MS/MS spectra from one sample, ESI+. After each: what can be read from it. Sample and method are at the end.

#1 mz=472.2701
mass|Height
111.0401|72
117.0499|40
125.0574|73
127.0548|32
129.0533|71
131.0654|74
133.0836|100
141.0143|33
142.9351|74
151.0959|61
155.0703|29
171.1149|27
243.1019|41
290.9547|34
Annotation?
Small ions: 171.1149 C13H15+. tR 361 s. CE 35.

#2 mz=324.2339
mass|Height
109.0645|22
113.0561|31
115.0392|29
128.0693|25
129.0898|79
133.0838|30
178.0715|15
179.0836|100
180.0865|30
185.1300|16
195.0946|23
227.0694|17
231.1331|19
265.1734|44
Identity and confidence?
Small ions: 109.0645 C7H9O+. tR 356 s. CE 23.

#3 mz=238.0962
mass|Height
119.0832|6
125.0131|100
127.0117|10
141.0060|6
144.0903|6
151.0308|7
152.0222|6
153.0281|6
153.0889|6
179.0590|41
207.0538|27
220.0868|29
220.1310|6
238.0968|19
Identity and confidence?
Ion formula C13H17ClNO+; adduct and structure open. This scan alone may not settle the call. Much of the strong signal is not assigned to this ion. tR 359 s. CE 17.

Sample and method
Source: Homo sapiens
Mass spectrometer: Agilent 6550 QTOF
Method: RPLC positive mode
Material: follicular fluid
Run details: fertility status: Control; sample source: Follicular fluid
Title: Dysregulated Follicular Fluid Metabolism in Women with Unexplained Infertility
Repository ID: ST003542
